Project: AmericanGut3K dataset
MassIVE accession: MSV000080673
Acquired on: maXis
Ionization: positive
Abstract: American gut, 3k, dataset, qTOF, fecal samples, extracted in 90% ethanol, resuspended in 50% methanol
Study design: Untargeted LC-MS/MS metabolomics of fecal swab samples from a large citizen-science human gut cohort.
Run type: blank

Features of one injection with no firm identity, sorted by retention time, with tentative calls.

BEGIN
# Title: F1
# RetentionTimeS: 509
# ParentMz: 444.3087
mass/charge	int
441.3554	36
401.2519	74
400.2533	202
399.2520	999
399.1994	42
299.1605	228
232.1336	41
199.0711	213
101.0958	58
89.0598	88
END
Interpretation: Mass differences fit C2H7N to 399.2520. Fragments with one fitting formula: 89.0598 C4H9O2+.

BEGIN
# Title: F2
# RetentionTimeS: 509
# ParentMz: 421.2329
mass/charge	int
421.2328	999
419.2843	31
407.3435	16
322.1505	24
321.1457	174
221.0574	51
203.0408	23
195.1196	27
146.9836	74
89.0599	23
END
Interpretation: The ion is C18H39NaO7P+.

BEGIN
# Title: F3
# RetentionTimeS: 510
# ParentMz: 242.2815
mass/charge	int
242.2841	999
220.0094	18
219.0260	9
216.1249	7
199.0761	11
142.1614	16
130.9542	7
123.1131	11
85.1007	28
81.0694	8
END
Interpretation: Unassigned.

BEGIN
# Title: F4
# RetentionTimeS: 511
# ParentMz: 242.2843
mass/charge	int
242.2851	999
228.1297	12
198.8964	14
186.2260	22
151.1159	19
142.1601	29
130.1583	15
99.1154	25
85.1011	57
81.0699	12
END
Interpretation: The ion is C16H36N+.

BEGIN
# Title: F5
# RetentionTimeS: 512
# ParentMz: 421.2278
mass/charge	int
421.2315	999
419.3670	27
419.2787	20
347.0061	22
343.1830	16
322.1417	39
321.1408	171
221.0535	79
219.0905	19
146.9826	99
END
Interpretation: No annotation.

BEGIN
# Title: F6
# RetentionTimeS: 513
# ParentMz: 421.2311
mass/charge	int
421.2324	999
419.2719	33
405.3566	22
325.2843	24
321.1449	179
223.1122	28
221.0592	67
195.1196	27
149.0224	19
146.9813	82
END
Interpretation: [M+Na]+ of C18H39O7P; best candidate, uncertain: Tri(butoxyethyl)phosphate, CCCCOCCOP(=O)(OCCOCCCC)OCCOCCCC. Estimated probability 0.61.
Candidates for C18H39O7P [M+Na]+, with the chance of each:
  Tri(butoxyethyl)phosphate, CCCCOCCOP(=O)(OCCOCCCC)OCCOCCCC 69%
  not listed 31%
Annotated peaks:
  421.2324: precursor
  321.1449: C12H27NaO6P+
  146.9813: C2H5NaO4P+

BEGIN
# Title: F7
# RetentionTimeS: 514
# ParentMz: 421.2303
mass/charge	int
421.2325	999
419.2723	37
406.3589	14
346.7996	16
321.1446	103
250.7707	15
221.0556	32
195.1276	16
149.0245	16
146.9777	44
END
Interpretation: [M+Na]+ of C18H39O7P; best candidate, uncertain: Tri(butoxyethyl)phosphate, CCCCOCCOP(=O)(OCCOCCCC)OCCOCCCC.

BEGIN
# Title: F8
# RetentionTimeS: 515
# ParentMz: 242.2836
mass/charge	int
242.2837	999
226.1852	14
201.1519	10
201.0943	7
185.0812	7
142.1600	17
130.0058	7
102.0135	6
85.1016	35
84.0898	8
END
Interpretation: The ion is C16H36N+.

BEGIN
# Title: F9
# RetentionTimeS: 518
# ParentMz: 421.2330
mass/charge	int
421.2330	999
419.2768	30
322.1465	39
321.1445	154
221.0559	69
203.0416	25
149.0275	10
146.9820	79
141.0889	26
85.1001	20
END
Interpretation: [M+Na]+ of C18H39O7P; best candidate, uncertain: Tri(butoxyethyl)phosphate, CCCCOCCOP(=O)(OCCOCCCC)OCCOCCCC. Estimated probability 0.61.
Candidates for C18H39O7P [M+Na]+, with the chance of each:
  Tri(butoxyethyl)phosphate, CCCCOCCOP(=O)(OCCOCCCC)OCCOCCCC 73%
  not listed 27%
Annotated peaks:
  421.2330: precursor
  321.1445: C12H27NaO6P+
  146.9820: C2H5NaO4P+
  141.0889: C6H14NaO2+
  85.1001: C6H13+

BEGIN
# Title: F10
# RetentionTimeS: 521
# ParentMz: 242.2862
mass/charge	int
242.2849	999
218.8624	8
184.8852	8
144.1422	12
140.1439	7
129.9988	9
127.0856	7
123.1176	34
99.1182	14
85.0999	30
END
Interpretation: No annotation.

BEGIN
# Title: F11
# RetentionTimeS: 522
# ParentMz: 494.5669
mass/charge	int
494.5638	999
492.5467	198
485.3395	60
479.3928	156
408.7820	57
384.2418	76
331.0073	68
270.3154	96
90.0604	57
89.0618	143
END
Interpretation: Tentative composition C34H72N+.

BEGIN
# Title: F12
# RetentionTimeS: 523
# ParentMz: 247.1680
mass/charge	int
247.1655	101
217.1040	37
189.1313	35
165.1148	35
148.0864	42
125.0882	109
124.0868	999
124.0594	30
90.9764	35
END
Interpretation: Tentative composition C12H19N6+. A better scan would help confirm this. Estimated probability 0.64.
Annotated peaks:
  247.1655: precursor
  148.0864: C8H10N3+
  124.0868: C6H10N3+

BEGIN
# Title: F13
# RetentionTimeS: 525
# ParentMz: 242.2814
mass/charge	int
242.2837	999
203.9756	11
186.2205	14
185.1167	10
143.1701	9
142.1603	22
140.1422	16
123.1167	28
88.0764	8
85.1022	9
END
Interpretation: Unknown.

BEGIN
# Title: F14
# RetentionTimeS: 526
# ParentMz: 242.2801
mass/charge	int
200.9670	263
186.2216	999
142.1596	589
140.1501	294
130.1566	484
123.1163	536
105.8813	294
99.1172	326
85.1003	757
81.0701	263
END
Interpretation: Not annotated.

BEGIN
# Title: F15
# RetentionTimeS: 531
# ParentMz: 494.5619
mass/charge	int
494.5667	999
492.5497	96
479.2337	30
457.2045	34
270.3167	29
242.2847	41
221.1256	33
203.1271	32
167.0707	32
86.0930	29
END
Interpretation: Fragments with one fitting formula: 167.0707 C9H11O3+.

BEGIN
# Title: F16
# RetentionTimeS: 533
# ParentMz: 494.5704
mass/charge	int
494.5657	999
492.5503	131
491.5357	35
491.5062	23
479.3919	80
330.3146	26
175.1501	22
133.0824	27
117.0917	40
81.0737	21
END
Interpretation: Fragments with one fitting formula: 117.0917 C6H13O2+.

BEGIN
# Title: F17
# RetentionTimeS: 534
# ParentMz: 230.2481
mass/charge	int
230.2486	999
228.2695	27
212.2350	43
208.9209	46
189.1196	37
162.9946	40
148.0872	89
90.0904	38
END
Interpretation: Tentative composition C14H32NO+.

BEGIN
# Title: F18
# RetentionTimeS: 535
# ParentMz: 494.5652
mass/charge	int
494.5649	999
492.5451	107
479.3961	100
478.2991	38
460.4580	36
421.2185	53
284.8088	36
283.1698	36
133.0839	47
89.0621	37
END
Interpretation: Tentative composition C34H72N+.

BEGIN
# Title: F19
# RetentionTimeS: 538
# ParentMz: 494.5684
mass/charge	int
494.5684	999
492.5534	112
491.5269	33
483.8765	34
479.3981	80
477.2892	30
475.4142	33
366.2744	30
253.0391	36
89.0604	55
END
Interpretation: Tentative composition C34H72N+. A better scan would help confirm this.

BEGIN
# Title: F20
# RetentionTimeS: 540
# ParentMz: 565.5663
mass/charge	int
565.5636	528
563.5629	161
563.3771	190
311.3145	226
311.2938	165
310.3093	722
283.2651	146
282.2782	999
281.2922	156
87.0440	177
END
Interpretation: Tentative composition C36H73N2O2+. Estimated probability 0.63.
Candidates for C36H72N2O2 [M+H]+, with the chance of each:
  N-[2-(hexadecanoylamino)ethyl]octadecanamide, CCCCCCCCCCCCCCCCCC(=O)NCCNC(=O)CCCCCCCCCCCCCCC 20%
  N-[4-(hexadecanoylamino)butyl]hexadecanamide, CCCCCCCCCCCCCCCC(=O)NCCCCNC(=O)CCCCCCCCCCCCCCC 9%
  not listed 71%
Annotated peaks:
  565.5636: precursor
  311.2938: C20H39O2+
  310.3093: C20H40NO+
  282.2782: C18H36NO+
  87.0440: C4H7O2+

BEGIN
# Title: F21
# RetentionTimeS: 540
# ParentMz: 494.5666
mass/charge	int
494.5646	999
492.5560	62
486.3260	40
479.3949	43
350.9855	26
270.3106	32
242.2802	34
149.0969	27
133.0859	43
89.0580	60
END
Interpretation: Tentative composition C34H72N+. A better scan would help confirm this.

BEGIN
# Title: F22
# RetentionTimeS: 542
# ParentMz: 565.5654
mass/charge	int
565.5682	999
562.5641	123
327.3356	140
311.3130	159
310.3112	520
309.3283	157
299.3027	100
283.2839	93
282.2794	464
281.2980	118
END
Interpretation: Likely N-[2-(hexadecanoylamino)ethyl]octadecanamide, CCCCCCCCCCCCCCCCCC(=O)NCCNC(=O)CCCCCCCCCCCCCCC or a close isomer (C36H72N2O2, [M+H]+). A better scan would help confirm this. Estimated probability 0.74.
Candidates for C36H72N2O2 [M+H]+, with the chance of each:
  N-[2-(hexadecanoylamino)ethyl]octadecanamide, CCCCCCCCCCCCCCCCCC(=O)NCCNC(=O)CCCCCCCCCCCCCCC 74%
  not listed 26%
Annotated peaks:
  565.5682: precursor
  327.3356: C20H43N2O+
  310.3112: C20H40NO+
  282.2794: C18H36NO+

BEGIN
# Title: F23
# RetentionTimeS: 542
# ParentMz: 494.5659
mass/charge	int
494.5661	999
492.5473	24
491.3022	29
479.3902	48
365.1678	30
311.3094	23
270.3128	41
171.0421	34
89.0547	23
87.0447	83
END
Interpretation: Tentative composition C34H72N+.

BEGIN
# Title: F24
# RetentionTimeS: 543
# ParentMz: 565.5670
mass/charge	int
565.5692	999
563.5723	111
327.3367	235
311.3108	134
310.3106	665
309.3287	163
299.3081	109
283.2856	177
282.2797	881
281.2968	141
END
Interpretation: Likely N-[2-(hexadecanoylamino)ethyl]octadecanamide, CCCCCCCCCCCCCCCCCC(=O)NCCNC(=O)CCCCCCCCCCCCCCC or a close isomer (C36H72N2O2, [M+H]+). A better scan would help confirm this. Estimated probability 0.74.
Candidates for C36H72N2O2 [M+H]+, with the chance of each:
  N-[2-(hexadecanoylamino)ethyl]octadecanamide, CCCCCCCCCCCCCCCCCC(=O)NCCNC(=O)CCCCCCCCCCCCCCC 74%
  not listed 26%
Annotated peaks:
  565.5692: precursor
  327.3367: C20H43N2O+
  310.3106: C20H40NO+
  282.2797: C18H36NO+

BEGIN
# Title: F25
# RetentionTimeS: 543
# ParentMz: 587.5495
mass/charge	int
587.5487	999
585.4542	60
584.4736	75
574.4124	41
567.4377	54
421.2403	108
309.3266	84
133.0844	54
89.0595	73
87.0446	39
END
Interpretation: Tentative composition C36H72N2NaO2+. Another ion of the same compound would help confirm this.

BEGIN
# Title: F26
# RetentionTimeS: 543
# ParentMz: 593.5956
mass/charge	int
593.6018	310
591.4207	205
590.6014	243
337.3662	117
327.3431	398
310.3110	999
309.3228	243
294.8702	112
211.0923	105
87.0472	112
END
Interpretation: C38H77N2O2+; most likely C38H76N2O2 as [M+H]+. No structure assigned.

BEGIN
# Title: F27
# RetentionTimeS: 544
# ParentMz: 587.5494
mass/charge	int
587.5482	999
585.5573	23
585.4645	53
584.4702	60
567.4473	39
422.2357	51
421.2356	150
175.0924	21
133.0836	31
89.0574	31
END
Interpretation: Tentative composition C36H72N2NaO2+. Another ion of the same compound would help confirm this.

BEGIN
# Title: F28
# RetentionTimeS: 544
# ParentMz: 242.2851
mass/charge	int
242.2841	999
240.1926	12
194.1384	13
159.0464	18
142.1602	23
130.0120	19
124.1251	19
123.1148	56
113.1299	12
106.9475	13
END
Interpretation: Tentative composition C16H36N+.

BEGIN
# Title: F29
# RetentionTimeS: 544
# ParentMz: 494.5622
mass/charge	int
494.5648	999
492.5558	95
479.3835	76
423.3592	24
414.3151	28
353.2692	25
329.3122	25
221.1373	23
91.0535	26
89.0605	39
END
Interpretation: Tentative composition C34H72N+. A better scan would help confirm this.

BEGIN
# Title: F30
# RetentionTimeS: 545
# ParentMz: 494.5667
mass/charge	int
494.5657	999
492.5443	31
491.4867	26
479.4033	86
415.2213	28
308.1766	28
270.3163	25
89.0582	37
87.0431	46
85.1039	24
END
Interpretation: Tentative composition C34H72N+.

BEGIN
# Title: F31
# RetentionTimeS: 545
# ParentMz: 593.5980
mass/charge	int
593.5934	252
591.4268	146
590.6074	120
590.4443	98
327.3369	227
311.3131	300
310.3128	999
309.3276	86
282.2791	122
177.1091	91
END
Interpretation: C38H77N2O2+; most likely C38H76N2O2 as [M+H]+. No structure assigned.

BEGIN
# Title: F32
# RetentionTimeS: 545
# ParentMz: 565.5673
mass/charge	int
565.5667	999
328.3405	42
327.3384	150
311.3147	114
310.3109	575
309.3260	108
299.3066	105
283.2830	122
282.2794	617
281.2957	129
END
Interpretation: Likely N-[2-(hexadecanoylamino)ethyl]octadecanamide, CCCCCCCCCCCCCCCCCC(=O)NCCNC(=O)CCCCCCCCCCCCCCC or a close isomer (C36H72N2O2, [M+H]+). Estimated probability 0.73.
Candidates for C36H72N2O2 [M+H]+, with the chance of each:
  N-[2-(hexadecanoylamino)ethyl]octadecanamide, CCCCCCCCCCCCCCCCCC(=O)NCCNC(=O)CCCCCCCCCCCCCCC 73%
  not listed 27%
Annotated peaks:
  565.5667: precursor
  327.3384: C20H43N2O+
  310.3109: C20H40NO+
  309.3260: C20H41N2+
  299.3066: C18H39N2O+
  282.2794: C18H36NO+
  281.2957: C18H37N2+

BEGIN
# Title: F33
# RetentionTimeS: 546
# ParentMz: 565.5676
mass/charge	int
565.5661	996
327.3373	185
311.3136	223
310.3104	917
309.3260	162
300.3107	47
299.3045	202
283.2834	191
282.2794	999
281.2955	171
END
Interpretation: Likely N-[2-(hexadecanoylamino)ethyl]octadecanamide, CCCCCCCCCCCCCCCCCC(=O)NCCNC(=O)CCCCCCCCCCCCCCC or a close isomer (C36H72N2O2, [M+H]+). Estimated probability 0.73.
Candidates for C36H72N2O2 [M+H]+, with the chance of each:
  N-[2-(hexadecanoylamino)ethyl]octadecanamide, CCCCCCCCCCCCCCCCCC(=O)NCCNC(=O)CCCCCCCCCCCCCCC 73%
  not listed 27%
Annotated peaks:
  565.5661: precursor
  327.3373: C20H43N2O+
  310.3104: C20H40NO+
  309.3260: C20H41N2+
  299.3045: C18H39N2O+
  282.2794: C18H36NO+
  281.2955: C18H37N2+

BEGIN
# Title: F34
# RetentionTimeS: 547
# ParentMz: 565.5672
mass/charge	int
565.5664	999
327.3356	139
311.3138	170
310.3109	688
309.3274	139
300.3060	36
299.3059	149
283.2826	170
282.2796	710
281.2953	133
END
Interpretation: Likely N-[2-(hexadecanoylamino)ethyl]octadecanamide, CCCCCCCCCCCCCCCCCC(=O)NCCNC(=O)CCCCCCCCCCCCCCC or a close isomer (C36H72N2O2, [M+H]+). Estimated probability 0.73.
Candidates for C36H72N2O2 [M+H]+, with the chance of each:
  N-[2-(hexadecanoylamino)ethyl]octadecanamide, CCCCCCCCCCCCCCCCCC(=O)NCCNC(=O)CCCCCCCCCCCCCCC 73%
  not listed 27%
Annotated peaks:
  327.3356: C20H43N2O+
  310.3109: C20H40NO+
  309.3274: C20H41N2+
  299.3059: C18H39N2O+
  282.2796: C18H36NO+
  281.2953: C18H37N2+
